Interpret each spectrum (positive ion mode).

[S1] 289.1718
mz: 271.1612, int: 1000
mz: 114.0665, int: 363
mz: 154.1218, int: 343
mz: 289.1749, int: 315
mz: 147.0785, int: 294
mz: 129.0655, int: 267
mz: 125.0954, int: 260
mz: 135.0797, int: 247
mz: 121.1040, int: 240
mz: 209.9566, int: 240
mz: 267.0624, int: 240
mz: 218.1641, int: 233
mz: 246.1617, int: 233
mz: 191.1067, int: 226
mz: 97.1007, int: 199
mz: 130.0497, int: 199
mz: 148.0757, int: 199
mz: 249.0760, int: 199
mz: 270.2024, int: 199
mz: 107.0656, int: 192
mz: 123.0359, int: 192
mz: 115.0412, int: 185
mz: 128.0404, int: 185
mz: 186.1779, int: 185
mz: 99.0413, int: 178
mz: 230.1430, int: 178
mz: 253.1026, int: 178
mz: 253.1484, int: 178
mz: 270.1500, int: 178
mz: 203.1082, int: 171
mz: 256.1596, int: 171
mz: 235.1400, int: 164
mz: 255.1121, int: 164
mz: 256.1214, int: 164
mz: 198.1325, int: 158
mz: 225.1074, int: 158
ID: The ion is C13H25N2O5+. A better scan would help confirm this. RT = 154 s

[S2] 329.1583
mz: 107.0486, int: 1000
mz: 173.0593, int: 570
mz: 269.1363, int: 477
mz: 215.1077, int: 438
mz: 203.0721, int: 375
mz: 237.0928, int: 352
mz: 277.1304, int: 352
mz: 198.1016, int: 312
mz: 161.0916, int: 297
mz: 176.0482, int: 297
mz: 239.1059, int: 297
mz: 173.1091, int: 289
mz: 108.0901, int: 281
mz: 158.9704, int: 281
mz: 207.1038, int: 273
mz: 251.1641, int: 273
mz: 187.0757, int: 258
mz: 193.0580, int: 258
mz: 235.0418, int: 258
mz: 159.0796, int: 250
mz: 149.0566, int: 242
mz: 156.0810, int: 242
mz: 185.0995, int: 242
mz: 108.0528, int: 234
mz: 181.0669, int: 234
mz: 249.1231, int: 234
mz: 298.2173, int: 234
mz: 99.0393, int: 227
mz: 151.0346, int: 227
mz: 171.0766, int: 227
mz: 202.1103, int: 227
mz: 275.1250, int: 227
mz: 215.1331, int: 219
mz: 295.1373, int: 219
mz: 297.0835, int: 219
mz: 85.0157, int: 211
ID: Ion formula probably C16H25O7+. A better scan would help confirm this. Much of the strong signal is not assigned to this ion. RT = 155 s

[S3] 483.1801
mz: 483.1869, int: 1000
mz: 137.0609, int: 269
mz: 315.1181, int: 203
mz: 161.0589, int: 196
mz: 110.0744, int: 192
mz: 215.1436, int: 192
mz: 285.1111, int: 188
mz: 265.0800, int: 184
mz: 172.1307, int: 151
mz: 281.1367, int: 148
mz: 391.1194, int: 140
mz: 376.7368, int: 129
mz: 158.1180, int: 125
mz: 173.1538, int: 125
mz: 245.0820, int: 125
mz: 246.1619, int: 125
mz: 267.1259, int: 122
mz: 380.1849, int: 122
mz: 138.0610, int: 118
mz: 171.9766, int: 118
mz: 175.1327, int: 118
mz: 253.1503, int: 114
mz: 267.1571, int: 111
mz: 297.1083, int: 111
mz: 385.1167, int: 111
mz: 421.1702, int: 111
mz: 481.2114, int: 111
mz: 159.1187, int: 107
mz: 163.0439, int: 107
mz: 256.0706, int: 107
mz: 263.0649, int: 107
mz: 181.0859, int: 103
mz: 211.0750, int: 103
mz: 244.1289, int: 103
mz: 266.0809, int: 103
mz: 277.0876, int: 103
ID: Likely formula C21H32O11 ([M+Na]+, ion C21H32NaO11+). This ion alone may not settle the call. RT = 156 s.
Assigned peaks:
- 483.1869: precursor
- 385.1167: C17H21O10+ (loss of C4H11NaO)
- 315.1181: C16H20NaO5+ (loss of C5H12O6)
- 285.1111: C15H18NaO4+ (loss of C6H14O7)
- 277.0876: C9H18NaO8+
- 267.1259: C14H19O5+
- 245.0820: C14H13O4+
- 215.1436: C15H19O+
- 181.0859: C10H13O3+
- 175.1327: C9H19O3+
- 173.1538: C10H21O2+
- 159.1187: C12H15+
- 137.0609: C8H9O2+

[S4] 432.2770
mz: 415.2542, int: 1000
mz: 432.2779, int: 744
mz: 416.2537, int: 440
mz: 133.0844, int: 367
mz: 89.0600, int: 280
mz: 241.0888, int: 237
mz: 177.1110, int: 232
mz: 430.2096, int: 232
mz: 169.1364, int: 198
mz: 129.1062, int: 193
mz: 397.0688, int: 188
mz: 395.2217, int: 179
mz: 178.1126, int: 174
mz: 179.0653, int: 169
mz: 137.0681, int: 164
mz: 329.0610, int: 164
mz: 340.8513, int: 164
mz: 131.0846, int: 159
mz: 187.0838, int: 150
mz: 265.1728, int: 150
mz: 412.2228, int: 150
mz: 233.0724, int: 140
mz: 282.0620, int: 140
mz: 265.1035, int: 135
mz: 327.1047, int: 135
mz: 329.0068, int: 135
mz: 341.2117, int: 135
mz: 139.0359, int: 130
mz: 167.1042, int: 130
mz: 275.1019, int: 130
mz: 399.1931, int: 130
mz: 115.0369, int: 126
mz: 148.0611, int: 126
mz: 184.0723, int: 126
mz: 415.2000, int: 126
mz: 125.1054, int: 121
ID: The ion is C18H42NO10+. A better scan would help confirm this. Much of the strong signal is not assigned to this ion. RT = 157 s

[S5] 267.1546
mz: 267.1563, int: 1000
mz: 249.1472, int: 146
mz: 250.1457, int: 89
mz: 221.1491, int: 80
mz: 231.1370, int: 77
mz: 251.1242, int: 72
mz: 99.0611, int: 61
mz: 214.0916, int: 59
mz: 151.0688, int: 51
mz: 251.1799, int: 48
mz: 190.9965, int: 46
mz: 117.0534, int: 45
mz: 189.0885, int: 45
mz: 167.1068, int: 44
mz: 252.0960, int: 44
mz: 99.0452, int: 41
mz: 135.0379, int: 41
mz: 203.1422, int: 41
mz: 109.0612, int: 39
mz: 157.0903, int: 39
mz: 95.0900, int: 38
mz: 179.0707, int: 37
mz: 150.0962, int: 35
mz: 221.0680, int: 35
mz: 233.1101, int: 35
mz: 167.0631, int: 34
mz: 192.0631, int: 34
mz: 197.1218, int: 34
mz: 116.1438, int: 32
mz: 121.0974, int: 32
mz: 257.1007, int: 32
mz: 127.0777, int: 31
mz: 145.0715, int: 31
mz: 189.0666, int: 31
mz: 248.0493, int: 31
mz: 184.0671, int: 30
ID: Ion formula probably C13H24NaO4+. A better scan would help confirm this. RT = 157 s

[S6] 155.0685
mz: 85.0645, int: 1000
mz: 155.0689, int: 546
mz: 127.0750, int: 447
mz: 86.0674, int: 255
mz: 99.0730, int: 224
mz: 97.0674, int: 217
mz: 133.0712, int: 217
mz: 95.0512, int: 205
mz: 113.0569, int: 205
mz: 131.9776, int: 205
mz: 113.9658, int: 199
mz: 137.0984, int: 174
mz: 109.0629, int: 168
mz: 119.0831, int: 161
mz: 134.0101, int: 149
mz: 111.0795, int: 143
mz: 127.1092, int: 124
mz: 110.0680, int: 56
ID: The ion is C8H11O3+. A better scan would help confirm this. RT = 158 s

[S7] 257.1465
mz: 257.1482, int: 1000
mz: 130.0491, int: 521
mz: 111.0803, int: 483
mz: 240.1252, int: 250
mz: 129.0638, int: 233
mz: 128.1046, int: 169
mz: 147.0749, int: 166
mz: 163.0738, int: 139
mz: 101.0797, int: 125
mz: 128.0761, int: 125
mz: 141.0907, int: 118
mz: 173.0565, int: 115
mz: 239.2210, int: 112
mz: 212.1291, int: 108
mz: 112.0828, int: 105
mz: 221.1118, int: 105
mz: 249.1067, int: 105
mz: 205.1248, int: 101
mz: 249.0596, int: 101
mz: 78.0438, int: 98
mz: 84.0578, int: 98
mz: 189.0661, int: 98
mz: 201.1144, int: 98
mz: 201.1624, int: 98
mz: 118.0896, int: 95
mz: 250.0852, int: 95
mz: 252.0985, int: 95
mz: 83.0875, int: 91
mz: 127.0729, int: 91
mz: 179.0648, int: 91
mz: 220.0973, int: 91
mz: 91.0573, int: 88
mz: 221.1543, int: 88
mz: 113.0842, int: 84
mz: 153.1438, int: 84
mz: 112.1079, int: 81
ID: The ion is C12H21N2O4+. A better scan would help confirm this. RT = 159 s

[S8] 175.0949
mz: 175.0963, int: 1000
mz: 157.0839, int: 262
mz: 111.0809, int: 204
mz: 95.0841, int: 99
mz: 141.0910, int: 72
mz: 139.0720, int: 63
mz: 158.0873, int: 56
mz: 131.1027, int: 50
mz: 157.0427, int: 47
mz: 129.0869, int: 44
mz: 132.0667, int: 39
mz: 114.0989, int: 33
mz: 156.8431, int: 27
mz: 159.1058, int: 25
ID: The ion is C8H15O4+. A better scan would help confirm this. RT = 160 s

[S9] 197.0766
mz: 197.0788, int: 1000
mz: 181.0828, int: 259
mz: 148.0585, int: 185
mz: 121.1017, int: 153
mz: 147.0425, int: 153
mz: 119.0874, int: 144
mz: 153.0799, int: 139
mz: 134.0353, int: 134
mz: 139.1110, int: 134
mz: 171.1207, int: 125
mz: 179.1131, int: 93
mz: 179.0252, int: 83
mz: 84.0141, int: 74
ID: Ion formula probably C8H14NaO4+. This ion alone may not settle the call. RT = 160 s

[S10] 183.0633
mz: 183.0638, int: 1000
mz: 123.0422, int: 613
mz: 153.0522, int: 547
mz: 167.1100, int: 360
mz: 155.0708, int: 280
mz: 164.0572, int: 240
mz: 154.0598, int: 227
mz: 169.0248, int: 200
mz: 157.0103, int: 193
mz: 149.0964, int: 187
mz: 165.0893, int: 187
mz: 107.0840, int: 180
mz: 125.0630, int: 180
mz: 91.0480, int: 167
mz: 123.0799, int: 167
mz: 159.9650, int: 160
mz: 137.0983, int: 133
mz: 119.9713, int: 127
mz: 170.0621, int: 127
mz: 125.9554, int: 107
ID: The ion is C9H11O4+. A better scan would help confirm this. RT = 160 s

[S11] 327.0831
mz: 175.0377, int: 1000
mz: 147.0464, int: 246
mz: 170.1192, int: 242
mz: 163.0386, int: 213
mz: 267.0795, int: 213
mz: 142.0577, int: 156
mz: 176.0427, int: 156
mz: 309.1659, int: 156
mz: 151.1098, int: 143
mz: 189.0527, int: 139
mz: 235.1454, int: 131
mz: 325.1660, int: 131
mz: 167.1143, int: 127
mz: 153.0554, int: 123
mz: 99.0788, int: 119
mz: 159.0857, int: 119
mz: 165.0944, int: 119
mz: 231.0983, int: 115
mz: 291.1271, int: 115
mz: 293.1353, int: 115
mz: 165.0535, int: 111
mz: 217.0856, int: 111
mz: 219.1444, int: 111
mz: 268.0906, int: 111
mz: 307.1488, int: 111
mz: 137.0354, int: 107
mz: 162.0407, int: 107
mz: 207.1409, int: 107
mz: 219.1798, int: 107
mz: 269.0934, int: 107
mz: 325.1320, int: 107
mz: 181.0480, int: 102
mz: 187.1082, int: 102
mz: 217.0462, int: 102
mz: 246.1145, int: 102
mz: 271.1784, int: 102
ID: Ion formula probably C18H15O6+. A better scan would help confirm this. Much of the strong signal is not assigned to this ion. RT = 161 s

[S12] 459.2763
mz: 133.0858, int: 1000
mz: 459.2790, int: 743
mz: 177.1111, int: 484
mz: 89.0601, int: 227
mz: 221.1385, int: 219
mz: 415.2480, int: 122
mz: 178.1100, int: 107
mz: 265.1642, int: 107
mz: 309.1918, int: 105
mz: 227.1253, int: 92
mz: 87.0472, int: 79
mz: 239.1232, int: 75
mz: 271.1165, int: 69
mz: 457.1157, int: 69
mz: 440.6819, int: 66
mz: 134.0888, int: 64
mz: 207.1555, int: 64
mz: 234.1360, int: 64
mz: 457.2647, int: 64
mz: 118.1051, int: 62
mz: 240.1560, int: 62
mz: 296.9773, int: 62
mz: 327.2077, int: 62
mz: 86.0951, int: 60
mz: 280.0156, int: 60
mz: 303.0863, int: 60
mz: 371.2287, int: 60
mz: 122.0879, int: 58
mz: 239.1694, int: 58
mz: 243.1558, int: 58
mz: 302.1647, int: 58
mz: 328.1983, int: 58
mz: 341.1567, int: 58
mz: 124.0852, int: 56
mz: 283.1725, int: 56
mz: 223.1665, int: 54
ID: Likely decaethylene glycol, OCCOCCOCCOCCOCCOCCOCCOCCOCCOCCO (C20H42O11, [M+H]+). RT = 162 s.
Assigned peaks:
- 459.2790: precursor
- 371.2287: C16H35O9+ (*OCCOCCOCCOCCOCCOCCOCCOCCO)
- 309.1918: C14H29O7+ (*CCOCCOCCOCCOCCOCCOCCO)
- 283.1725: C12H27O7+ (*OCCOCCOCCOCCOCCOCCO)
- 265.1642: C12H25O6+ (*CCOCCOCCOCCOCCOCCO)
- 227.1253: C12H19O4+
- 221.1385: C10H21O5+ (*CCOCCOCCOCCOCCO)
- 177.1111: C8H17O4+ (*CCOCCOCCOCCO)
- 133.0858: C6H13O3+ (*CCOCCOCCO)
- 89.0601: C4H9O2+ (*CCOCCO)
Candidates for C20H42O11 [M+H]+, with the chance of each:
- decaethylene glycol, OCCOCCOCCOCCOCCOCCOCCOCCOCCOCCO, p=82%
- other, p=18%

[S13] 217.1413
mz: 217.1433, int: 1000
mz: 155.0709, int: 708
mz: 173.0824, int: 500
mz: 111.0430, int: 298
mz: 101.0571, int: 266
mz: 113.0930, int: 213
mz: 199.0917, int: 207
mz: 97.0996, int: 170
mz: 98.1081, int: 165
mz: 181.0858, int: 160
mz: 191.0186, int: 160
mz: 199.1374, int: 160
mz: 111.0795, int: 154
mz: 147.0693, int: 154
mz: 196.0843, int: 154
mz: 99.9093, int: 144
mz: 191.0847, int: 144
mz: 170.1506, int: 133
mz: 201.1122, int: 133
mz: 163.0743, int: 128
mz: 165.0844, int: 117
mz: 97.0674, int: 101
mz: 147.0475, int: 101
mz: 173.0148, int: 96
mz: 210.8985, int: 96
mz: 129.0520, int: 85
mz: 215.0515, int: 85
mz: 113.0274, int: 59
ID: Ion formula probably C11H21O4+. This spectrum alone may not be enough to confirm it. RT = 162 s

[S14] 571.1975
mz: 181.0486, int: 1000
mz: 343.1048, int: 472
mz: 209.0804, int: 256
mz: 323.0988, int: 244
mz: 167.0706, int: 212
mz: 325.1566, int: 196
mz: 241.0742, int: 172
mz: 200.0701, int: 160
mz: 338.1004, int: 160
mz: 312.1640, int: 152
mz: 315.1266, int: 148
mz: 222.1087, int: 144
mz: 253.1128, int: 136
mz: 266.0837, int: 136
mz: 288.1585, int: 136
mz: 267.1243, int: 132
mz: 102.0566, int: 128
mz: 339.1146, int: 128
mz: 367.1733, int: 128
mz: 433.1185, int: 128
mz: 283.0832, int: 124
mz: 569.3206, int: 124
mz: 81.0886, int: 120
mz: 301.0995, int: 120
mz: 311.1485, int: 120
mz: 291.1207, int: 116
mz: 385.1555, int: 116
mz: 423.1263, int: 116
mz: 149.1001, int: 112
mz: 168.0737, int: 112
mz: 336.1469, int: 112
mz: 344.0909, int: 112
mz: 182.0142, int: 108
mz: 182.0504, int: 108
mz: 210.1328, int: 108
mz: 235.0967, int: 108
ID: By mass alone: 102.0566 C4H8NO2+. Ranked ion formulas (unconfirmed): C21H35N2O16+, score 0.08. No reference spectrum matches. RT = 162 s

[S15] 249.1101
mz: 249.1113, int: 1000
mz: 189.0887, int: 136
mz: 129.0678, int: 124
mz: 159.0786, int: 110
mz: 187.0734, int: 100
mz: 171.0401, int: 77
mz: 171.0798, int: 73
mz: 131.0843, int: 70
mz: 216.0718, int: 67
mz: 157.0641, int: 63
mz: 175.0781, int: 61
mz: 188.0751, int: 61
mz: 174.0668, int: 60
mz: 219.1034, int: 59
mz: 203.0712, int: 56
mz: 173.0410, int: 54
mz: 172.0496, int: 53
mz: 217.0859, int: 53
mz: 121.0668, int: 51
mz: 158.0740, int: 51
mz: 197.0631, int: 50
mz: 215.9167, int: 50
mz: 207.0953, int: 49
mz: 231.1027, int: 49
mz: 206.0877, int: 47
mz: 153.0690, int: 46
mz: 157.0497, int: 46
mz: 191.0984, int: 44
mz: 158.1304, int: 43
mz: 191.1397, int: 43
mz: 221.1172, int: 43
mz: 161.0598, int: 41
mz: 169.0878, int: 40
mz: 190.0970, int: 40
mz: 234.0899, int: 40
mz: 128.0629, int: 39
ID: Ion formula probably C14H17O4+. RT = 165 s

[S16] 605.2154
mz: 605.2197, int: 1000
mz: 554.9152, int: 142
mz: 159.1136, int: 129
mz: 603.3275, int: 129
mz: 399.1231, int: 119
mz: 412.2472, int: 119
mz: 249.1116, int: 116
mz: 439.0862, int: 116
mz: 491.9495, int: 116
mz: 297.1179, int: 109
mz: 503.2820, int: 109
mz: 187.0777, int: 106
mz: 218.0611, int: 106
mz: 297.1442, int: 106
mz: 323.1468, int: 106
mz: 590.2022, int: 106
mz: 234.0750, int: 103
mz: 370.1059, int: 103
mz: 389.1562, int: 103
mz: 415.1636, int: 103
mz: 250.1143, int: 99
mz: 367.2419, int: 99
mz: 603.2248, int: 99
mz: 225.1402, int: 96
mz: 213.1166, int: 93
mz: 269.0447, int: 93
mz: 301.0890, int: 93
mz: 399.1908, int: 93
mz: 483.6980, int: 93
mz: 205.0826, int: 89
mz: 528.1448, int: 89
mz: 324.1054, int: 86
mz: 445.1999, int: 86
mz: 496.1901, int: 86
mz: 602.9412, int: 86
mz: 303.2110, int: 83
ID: Ion formula probably C28H38NaO13+. A better scan would help confirm this. RT = 165 s.
Assigned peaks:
- 605.2197: precursor
- 415.1636: C19H27O10+ (loss of C9H11NaO3)
- 399.1231: C16H24NaO10+
- 297.1442: C17H22NaO3+
- 297.1179: C11H21O9+
- 205.0826: C10H14NaO3+
- 187.0777: C12H11O2+
Candidates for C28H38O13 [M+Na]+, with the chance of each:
- Lyoniresinol 9'-glucoside, COc1cc(C2c3c(cc(OC)c(O)c3OC)CC(CO)C2COC2OC(CO)C(O)C(O)C2O)cc(OC)c1O, p=38%
- COc1cc(CC2COC(c3cc(OC)c(O)c(OC)c3)C2COC2OC(CO)C(O)C(O)C2O)cc(OC)c1O, p=5%
- COc1cc(C2c3cc(OC)c(OC)c(O)c3CC(CO)C2CO)cc(OC)c1OC1OC(CO)C(O)C(O)C1O, p=3%
- other, p=54%

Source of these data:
Sample origin: Homo sapiens
Acquired on: maXis
Material: skin swab, armpit
Clinical group: healthy
Time: Week 3
Method: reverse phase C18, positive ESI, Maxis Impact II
Data set: Lululemon clothes study
Tags: clothes, beauty
